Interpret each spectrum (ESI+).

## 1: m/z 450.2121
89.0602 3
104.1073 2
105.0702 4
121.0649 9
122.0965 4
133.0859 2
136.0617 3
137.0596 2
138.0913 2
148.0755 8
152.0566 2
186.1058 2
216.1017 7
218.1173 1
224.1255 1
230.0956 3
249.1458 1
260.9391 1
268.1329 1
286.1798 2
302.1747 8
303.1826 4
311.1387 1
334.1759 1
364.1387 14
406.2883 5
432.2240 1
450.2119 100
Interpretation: Fragments with one fitting formula: 138.0913 C8H12NO+, 136.0617 C5H6N5+, 133.0859 C6H13O3+, 122.0965 C8H12N+, 121.0649 C8H9O+, 105.0702 C8H9+, 104.1073 C5H14NO+, 89.0602 C4H9O2+. Commonly read as 136.0617 (protonated adenine), 133.0859 (polyethylene glycol unit), 89.0602 (polyethylene glycol unit), though other structures fit. It comes off at 418 s.

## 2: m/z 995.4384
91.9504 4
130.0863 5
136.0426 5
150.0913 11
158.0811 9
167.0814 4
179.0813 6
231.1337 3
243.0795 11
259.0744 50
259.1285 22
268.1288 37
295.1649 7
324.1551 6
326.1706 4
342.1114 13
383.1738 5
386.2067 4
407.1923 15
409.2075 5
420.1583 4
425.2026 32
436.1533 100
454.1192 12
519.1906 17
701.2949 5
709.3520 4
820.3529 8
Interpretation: Fragments with one fitting formula: 158.0811 C7H12NO3+, 150.0913 C9H12NO+. It comes off at 421 s.

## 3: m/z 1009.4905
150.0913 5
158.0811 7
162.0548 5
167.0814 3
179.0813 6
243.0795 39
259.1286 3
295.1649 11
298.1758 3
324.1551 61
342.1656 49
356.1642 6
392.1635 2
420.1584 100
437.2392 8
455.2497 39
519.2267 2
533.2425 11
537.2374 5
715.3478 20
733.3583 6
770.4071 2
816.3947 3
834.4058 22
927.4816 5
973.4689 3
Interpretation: Fragments with one fitting formula: 158.0811 C7H12NO3+, 150.0913 C9H12NO+. It comes off at 422 s.

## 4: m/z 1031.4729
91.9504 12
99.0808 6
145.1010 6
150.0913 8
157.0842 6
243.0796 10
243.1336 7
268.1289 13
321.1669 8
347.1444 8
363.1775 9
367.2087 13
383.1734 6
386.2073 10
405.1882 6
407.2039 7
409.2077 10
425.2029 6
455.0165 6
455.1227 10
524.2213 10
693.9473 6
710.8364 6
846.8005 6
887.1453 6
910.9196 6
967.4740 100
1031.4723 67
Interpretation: Fragments with one fitting formula: 150.0913 C9H12NO+, 145.1010 C11H13+, 99.0808 C6H11O+. It comes off at 424 s.

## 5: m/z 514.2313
186.0887 12 C10H13NNaO+
333.1205 4
335.1360 3
367.1624 100 C19H24N2NaO4+ loss of C9H9NO
514.2308 100 precursor
Interpretation: Best ion formula, uncertain: C28H33N3NaO5+. It comes off at 426 s.

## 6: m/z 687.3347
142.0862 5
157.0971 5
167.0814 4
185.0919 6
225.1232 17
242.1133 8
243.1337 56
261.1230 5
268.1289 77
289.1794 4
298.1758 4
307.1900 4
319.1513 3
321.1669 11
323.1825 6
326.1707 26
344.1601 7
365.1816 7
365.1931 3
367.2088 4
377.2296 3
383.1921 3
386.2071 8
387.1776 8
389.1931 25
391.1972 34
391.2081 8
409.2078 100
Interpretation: Fragments with one fitting formula: 157.0971 C7H13N2O2+, 142.0862 C7H12NO2+. Candidate ion formulas, none certain: C33H47N6O10+, score 0.09. It comes off at 429 s.

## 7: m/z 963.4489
150.0912 5 C9H12NO+
179.0813 4
243.0794 34
243.1335 8 C11H19N2O4+
268.1287 13 C12H18N3O4+
295.1647 18 C15H23N2O4+
391.1971 4
392.1632 3
409.2076 21
420.1581 100
503.1952 2
537.2371 4
Interpretation: Best ion formula, uncertain: C44H67N8O14S+. It comes off at 430 s.

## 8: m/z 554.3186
140.1069 38 C8H14NO+
168.1017 100 C9H14NO2+
223.1438 33 C12H19N2O2+
241.1543 10 C12H21N2O3+
251.1387 75 C13H19N2O3+
306.1807 6 C16H24N3O3+
308.1601 5 C15H22N3O4+
324.1914 14 C16H26N3O4+
334.1757 7 C17H24N3O4+
351.2023 13
352.1862 67 C17H26N3O5+
369.2128 6 C17H29N4O5+ loss of C9H15NO3
408.2488 15 C21H34N3O5+ loss of C5H10N2O3
436.2437 33 C22H34N3O6+ loss of C4H10N2O2
Interpretation: Best ion formula, uncertain: C26H44N5O8+. It comes off at 437 s.

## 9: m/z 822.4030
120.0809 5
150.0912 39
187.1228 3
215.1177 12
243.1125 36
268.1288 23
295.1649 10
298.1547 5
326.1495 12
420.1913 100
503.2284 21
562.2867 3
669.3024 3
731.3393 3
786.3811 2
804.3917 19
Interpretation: Precursor loses H2O to 804.3917. Fragments with one fitting formula: 150.0912 C9H12NO+, 120.0809 C8H10N+. It comes off at 437 s.

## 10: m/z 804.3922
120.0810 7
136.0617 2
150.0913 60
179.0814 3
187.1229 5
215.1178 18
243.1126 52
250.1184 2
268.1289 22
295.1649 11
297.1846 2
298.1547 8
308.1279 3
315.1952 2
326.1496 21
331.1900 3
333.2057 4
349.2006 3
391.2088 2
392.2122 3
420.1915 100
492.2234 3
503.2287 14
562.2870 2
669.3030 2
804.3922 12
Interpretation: Fragments with one fitting formula: 150.0913 C9H12NO+, 120.0810 C8H10N+. It comes off at 439 s.

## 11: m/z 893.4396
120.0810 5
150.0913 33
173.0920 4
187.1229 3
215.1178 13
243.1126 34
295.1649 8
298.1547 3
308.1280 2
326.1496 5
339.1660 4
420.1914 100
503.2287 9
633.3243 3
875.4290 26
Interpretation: Precursor loses H2O to 875.4290. Fragments with one fitting formula: 150.0913 C9H12NO+, 120.0810 C8H10N+. It comes off at 442 s.

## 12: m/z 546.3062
81.0341 10 C5H5O+
87.0446 24 C4H7O2+
105.0338 13 C7H5O+
107.0859 12 C8H11+
109.0651 12 C7H9O+
117.0701 10 C9H9+
119.0857 11 C9H11+
131.0856 16 C10H11+
133.0648 10 C9H9O+
135.0804 15 C9H11O+
136.0618 22
145.1011 17 C11H13+
147.1015 21 C7H15O3+
149.0597 13 C9H9O2+
157.1011 15 C12H13+
159.1167 13 C12H15+
183.1168 20 C14H15+
185.0960 20 C13H13O+
187.1117 16 C13H15O+
201.1273 23 C14H17O+
211.1116 14 C15H15O+
229.1222 85 C15H17O2+
233.1382 57 C11H21O5+
247.1327 100 C15H19O3+
279.1589 10 C16H23O4+
282.1697 33 C15H24NO4+
514.7740 11
546.3058 15 precursor
Interpretation: Best ion formula, uncertain: C30H44NO8+. It comes off at 443 s.

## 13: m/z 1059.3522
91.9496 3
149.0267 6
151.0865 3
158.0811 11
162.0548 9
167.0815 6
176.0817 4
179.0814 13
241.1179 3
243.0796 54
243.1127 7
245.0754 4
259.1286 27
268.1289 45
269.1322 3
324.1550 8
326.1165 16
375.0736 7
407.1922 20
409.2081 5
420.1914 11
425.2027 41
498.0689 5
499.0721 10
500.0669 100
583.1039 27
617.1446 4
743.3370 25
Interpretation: Fragments with one fitting formula: 167.0815 C8H11N2O2+, 158.0811 C7H12NO3+. It comes off at 447 s.

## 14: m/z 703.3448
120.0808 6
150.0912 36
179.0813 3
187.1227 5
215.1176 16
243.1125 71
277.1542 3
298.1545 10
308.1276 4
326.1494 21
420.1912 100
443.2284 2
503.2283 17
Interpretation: Fragments with one fitting formula: 150.0912 C9H12NO+, 120.0808 C8H10N+. It comes off at 447 s.

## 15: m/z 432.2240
81.0341 3 C5H5O+
93.0703 3 C7H9+
95.0496 3 C6H7O+
105.0702 3 C8H9+
107.0494 3 C7H7O+
109.0651 2
111.0443 2 C6H7O2+
121.0649 5 C8H9O+
123.0805 2
127.0754 3 C7H11O2+
135.0804 3 C9H11O+
136.0618 14 C5H6N5+
137.0597 9 C8H9O2+
138.0913 3 C8H12NO+
148.0756 5 C9H10NO+
149.0961 4 C10H13O+
151.0753 3 C9H11O2+
152.0566 60 C5H6N5O+
169.0858 3 C9H13O3+
177.0909 2
181.0858 2 C10H13O3+
193.0859 3 C11H13O3+
236.1255 3
245.1534 3 C16H21O2+ loss of C5H9N5O3
263.1639 42 C16H23O3+ loss of C5H7N5O2
295.1439 7 C18H19N2O2+ loss of C3H11N3O3
414.2133 35 C21H28N5O4+ loss of H2O
432.2239 100 precursor
Interpretation: Best ion formula, uncertain: C21H30N5O5+. It comes off at 449 s.

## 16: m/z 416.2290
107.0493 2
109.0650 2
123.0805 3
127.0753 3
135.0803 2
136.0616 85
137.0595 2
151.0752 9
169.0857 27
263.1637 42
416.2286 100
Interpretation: Candidate ion formulas, none certain: C21H30N5O4+, score 0.70. The first would be C21H29N5O4 as [M+H]+. If C21H30N5O4+: fragments: 263.1637 C16H23O3+, 169.0857 C9H13O3+, 151.0752 C9H11O2+, 136.0616 C5H6N5+. It comes off at 452 s.

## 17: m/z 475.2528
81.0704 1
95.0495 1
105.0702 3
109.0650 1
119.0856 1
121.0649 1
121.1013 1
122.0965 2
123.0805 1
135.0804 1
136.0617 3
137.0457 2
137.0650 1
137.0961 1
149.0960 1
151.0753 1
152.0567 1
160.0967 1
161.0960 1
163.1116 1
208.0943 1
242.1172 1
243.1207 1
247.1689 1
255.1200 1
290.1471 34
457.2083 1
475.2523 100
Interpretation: Fragments with one fitting formula: 137.0457 C5H5N4O+, 136.0617 C5H6N5+, 122.0965 C8H12N+, 105.0702 C8H9+. It comes off at 456 s.

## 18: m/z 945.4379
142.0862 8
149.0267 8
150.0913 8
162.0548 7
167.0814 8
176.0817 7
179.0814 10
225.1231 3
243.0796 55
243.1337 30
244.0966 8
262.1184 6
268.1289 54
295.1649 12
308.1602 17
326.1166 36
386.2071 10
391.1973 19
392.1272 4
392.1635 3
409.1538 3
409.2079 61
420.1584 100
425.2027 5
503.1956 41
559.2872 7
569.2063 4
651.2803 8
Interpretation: Fragments with one fitting formula: 167.0814 C8H11N2O2+, 150.0913 C9H12NO+, 142.0862 C7H12NO2+. It comes off at 461 s.

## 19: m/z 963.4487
149.0267 3
150.0914 7 C9H12NO+
151.0866 2
162.0549 10
179.0815 11
243.0797 53
243.1338 8
268.1290 12 C12H18N3O4+
295.1651 13
326.1167 8 C14H20N3O4S+
356.1603 4
391.1974 6
392.1638 2
409.2081 13
420.1587 100
503.1958 18
537.2379 2
685.3013 3
703.3659 3
804.3594 9 C37H54N7O11S+ loss of C7H13NO3
881.4402 3
Interpretation: Best ion formula, uncertain: C44H67N8O14S+. It comes off at 471 s.

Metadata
Species: Cyanobacteria
Acquired on: Q Exactive
Preparation in this study: Crude extract, SPE fractions and purified compound analysed by UHR-MS/MS on a Q Exactive at 140k resolution.
Study design: Cyanobacterial crude extract, solid-phase extraction fractions and a purified Rivulariapeptolide were screened by high-resolution MS/MS. The aim was to find and characterise Rivulariapeptolide derivatives. There is no replicated experimental design.
Method: Q Exactive, 140k resolution
Dataset: MS/MS screening of Rivulariapeptolide Extracts
Tags: Natural Products, Rivulariapeptolide, MS/MS
Accession: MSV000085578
